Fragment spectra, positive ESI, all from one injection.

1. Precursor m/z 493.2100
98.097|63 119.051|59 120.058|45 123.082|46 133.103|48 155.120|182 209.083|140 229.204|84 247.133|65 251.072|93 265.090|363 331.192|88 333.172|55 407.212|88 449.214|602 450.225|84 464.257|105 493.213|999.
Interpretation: Neutral losses: C3H2O3 to 407.212. Low-mass fragments fit 133.103 C10H13+, 123.082 C8H11O+, 98.097 C6H12N+. No formula scored well. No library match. RT 202 s.

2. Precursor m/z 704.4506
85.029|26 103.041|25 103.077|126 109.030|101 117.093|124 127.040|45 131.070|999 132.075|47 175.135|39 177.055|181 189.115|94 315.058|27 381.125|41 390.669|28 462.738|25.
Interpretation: Low-mass fragments fit 109.030 C6H5O2+, 103.077 C5H11O2+. Formula candidates: C36H67NO10P+ (score 0.22, explains 76%). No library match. RT 206 s.

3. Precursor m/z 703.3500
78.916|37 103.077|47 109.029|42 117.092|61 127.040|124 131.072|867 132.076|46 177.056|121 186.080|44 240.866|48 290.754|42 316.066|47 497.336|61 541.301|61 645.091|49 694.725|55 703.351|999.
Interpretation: Low-mass fragments fit 127.040 C6H7O3+, 103.077 C5H11O2+. No formula scored well. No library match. RT 208 s.

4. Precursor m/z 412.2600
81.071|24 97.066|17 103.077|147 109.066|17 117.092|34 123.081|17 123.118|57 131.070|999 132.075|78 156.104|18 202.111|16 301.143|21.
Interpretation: Low-mass fragments fit 123.118 C9H15+, 103.077 C5H11O2+. No formula scored well. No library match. RT 211 s.

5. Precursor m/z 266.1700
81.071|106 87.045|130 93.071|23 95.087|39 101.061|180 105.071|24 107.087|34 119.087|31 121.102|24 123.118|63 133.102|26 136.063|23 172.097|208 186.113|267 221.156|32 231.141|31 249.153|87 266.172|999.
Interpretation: Low-mass fragments fit 133.102 C10H13+, 123.118 C9H15+, 121.102 C9H13+, 119.087 C9H11+, 107.087 C8H11+, 105.071 C8H9+, 95.087 C7H11+, 93.071 C7H9+, 87.045 C4H7O2+, 81.071 C6H9+. No formula scored well. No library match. RT 225 s.

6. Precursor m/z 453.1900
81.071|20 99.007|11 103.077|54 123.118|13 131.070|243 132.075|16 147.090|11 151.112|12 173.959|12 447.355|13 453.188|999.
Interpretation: Tentative composition C24H30NaO7+. This ion alone may not settle the call. RT 234 s.
Peak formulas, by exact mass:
- 81.071: C6H9+
- 99.007: C4H3O3+
- 123.118: C9H15+
- 131.070: C6H11O3+
- 151.112: C10H15O+
- 453.188: C24H30NaO7+ precursor

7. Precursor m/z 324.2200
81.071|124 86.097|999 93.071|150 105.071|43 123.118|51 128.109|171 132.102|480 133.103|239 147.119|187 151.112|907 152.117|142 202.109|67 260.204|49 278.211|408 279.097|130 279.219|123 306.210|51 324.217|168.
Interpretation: Low-mass fragments fit 123.118 C9H15+, 86.097 C5H12N+, 81.071 C6H9+. Often a marker: 86.097 (leucine or isoleucine immonium); isomers are possible. Formula candidates: C15H34NO4S+ (score 0.15, explains 50%). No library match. RT 249 s.

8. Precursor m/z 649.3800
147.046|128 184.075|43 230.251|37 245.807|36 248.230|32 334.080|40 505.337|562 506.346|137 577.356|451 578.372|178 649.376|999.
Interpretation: Tentative composition C30H58NaO13+. This ion alone may not settle the call. RT 288 s.
Peak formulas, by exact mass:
- 577.356: C27H54NaO11+ loss of C3H4O2
- 649.376: C30H58NaO13+ precursor

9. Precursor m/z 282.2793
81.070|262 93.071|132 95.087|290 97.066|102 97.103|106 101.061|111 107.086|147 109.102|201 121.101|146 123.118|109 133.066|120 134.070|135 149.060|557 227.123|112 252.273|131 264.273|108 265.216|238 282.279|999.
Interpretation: Ion formula C18H36NO+; adduct and structure open. May be an in-source fragment. RT 305 s.

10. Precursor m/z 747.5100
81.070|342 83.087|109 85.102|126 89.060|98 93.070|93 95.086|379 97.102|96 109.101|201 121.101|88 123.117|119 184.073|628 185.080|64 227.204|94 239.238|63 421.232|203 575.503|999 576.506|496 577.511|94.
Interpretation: Low-mass fragments fit 123.117 C9H15+, 121.101 C9H13+, 109.101 C8H13+, 97.102 C7H13+, 95.086 C7H11+, 93.070 C7H9+, 89.060 C4H9O2+, 85.102 C6H13+, 81.070 C6H9+. No formula scored well. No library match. RT 320 s.

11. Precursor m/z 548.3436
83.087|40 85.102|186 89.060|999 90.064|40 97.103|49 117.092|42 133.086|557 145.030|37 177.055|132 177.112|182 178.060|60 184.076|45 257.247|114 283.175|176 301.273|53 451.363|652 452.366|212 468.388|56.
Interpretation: Tentatively CCCCCCCCCCCCOCCOCCOCCOCCOCCOCCOS(=O)(=O)O or a related isomer (C24H50O10S, [M+NH4]+). Likely class: Organic sulfuric acids and derivatives. RT 322 s.
Structure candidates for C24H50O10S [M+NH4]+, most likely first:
- CCCCCCCCCCCCOCCOCCOCCOCCOCCOCCOS(=O)(=O)O (69%)
- none of these (31%)
Peak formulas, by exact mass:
- 85.102: C6H13+
- 89.060: C4H9O2+
- 117.092: C6H13O2+
- 133.086: C6H13O3+
- 177.055: C10H9O3+
- 177.112: C8H17O4+
- 184.076: C12H10NO+
- 257.247: C16H33O2+
- 301.273: C18H37O3+
- 451.363: C24H51O7+ loss of H3NO3S

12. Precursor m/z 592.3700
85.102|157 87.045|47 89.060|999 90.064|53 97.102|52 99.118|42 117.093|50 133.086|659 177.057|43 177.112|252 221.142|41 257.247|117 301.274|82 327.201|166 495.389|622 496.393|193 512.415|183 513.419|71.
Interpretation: Tentatively CCCCCCCCCCCCOCCOCCOCCOCCOCCOCCOCCOS(=O)(=O)O or a related isomer (C26H54O11S, [M+NH4]+). Likely class: Organic sulfuric acids and derivatives. RT 323 s.
Structure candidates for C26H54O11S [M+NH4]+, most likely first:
- CCCCCCCCCCCCOCCOCCOCCOCCOCCOCCOCCOS(=O)(=O)O (57%)
- none of these (43%)
Peak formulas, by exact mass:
- 85.102: C6H13+
- 89.060: C4H9O2+
- 97.102: C7H13+
- 133.086: C6H13O3+
- 177.112: C8H17O4+
- 257.247: C16H33O2+
- 301.274: C18H37O3+
- 327.201: C14H31O8+
- 495.389: C26H55O8+ loss of H3NO3S

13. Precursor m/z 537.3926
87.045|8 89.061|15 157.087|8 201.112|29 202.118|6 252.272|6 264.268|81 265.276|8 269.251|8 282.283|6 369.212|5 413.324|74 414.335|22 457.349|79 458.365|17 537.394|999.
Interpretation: Tentative composition C35H53O4+. A better scan would help confirm this. RT 343 s.

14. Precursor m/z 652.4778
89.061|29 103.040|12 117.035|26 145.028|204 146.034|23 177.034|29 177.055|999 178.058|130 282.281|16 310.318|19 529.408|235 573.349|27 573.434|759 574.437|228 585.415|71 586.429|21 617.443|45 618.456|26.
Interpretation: Ion formula C37H66NO8+; adduct and structure open. A better scan would help confirm this. RT 370 s.

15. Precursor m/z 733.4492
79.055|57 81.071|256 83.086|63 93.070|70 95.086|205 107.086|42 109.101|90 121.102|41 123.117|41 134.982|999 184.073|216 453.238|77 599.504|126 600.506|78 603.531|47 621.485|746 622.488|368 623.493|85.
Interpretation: Low-mass fragments fit 109.101 C8H13+, 95.086 C7H11+, 93.070 C7H9+, 83.086 C6H11+, 81.071 C6H9+, 79.055 C6H7+. No formula scored well. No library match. RT 376 s.

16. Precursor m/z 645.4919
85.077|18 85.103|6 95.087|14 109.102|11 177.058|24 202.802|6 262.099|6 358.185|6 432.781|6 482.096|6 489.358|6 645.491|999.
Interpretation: Ion formula C34H70NaO9+; adduct and structure open. This ion alone may not settle the call. RT 378 s.

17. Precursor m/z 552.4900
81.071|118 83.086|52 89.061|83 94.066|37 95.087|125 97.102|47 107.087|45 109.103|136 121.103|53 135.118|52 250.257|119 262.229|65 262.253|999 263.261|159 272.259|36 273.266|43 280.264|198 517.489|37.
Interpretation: Low-mass fragments fit 135.118 C10H15+, 109.103 C8H13+, 89.061 C4H9O2+, 83.086 C6H11+. No formula scored well. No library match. RT 385 s.

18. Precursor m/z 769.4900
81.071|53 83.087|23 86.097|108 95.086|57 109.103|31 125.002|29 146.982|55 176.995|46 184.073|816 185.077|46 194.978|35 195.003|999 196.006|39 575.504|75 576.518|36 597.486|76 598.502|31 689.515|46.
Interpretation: Low-mass fragments fit 95.086 C7H11+, 86.097 C5H12N+. No formula scored well. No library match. RT 393 s.

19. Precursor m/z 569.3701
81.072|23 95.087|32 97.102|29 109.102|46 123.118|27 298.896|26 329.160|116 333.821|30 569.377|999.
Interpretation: Low-mass fragments fit 123.118 C9H15+, 109.102 C8H13+, 97.102 C7H13+, 95.087 C7H11+. Formula candidates: C31H53O9+ (score 0.20, explains 69%). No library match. RT 397 s.

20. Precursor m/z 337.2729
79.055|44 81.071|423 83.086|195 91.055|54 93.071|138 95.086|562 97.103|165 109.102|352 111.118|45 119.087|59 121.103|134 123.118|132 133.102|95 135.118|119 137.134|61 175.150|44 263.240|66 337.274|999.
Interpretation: A weak lead: MG 18:2, C21H38O4, [M+H-H2O]+. RT 409 s.
Peak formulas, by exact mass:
- 79.055: C6H7+
- 81.071: C6H9+
- 83.086: C6H11+
- 91.055: C7H7+
- 95.086: C7H11+
- 97.103: C7H13+
- 109.102: C8H13+
- 111.118: C8H15+
- 119.087: C9H11+
- 133.102: C10H13+
- 135.118: C10H15+
- 137.134: C10H17+
- 337.274: C21H37O3+ precursor

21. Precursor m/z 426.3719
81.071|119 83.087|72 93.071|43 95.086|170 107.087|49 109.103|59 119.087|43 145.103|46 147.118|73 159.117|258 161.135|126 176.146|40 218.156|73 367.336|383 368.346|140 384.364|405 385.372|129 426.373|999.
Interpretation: Tentative composition C29H48NO+. Likely class: Steroids and steroid derivatives. RT 415 s.
Structure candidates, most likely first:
- CC(=O)NC1CCC2(C)C(=CC=C3C2CCC2(C)C3CCC2C(C)CCCC(C)C)C1 as [M+H]+ (7%)
- CC(=O)NC1CC2C3CCC(C(C)CCCC(C)C)C3(C)CCC2C2(C)CCC(O)CC12O as [M+H-2H2O]+ (4%)
- none of these (89%)
Peak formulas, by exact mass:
- 83.087: C6H11+
- 93.071: C7H9+
- 95.086: C7H11+
- 107.087: C8H11+
- 119.087: C9H11+
- 145.103: C11H13+
- 147.118: C11H15+
- 159.117: C12H15+
- 218.156: C14H20NO+
- 367.336: C27H43+ loss of C2H5NO
- 368.346: C27H44+•
- 384.364: C27H46N+ loss of C2H2O
- 385.372: C27H47N+•
- 426.373: C29H48NO+ precursor

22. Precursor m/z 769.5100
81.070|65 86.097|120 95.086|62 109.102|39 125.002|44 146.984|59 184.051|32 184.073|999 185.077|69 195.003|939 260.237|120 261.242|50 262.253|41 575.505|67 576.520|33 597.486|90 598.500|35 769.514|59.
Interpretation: Low-mass fragments fit 95.086 C7H11+, 86.097 C5H12N+, 81.070 C6H9+. No formula scored well. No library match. RT 418 s.

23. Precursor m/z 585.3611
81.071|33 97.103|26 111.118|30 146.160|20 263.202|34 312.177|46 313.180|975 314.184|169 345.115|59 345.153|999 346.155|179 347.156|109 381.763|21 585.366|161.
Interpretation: No formula scored well. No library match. RT 422 s.

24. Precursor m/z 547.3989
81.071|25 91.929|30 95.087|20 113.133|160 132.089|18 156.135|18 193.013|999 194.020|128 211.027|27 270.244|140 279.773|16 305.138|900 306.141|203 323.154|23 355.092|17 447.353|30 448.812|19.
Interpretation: C33H55O6+; most likely C33H54O6 as [M+H]+. No structure assigned. Likely class: Benzene and substituted derivatives. RT 435 s.
Structure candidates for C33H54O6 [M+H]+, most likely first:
- Tris(2-ethylhexyl)trimellitate, CCCCC(CC)COC(=O)c1ccc(C(=O)OCC(CC)CCCC)c(C(=O)OCC(CC)CCCC)c1 (27%)
- trioctyl benzene-1,2,4-tricarboxylate, CCCCCCCCOC(=O)c1ccc(C(=O)OCCCCCCCC)c(C(=O)OCCCCCCCC)c1 (19%)
- tris(6-methylheptyl) benzene-1,2,4-tricarboxylate, CC(C)CCCCCOC(=O)c1ccc(C(=O)OCCCCCC(C)C)c(C(=O)OCCCCCC(C)C)c1 (5%)
- trioctan-2-yl benzene-1,2,4-tricarboxylate, CCCCCCC(C)OC(=O)c1ccc(C(=O)OC(C)CCCCCC)c(C(=O)OC(C)CCCCCC)c1 (4%)
- none of these (45%)
Peak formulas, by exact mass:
- 113.133: C8H17+
- 193.013: C9H5O5+
- 305.138: C17H21O5+

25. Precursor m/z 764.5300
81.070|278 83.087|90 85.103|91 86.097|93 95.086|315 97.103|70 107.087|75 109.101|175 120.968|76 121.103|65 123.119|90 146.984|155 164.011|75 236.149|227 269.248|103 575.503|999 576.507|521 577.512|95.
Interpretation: Low-mass fragments fit 109.101 C8H13+, 95.086 C7H11+, 86.097 C5H12N+, 85.103 C6H13+, 81.070 C6H9+. No formula scored well. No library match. RT 440 s.

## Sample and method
Sample origin: Zea mays
Acquired on: Q-Exactive
Sample metadata: method: Q-Exactive LC-MS/MS; health: infected
Project: 3D-Maize I
Tags: Maize, Metabolomics, LC-MS/MS
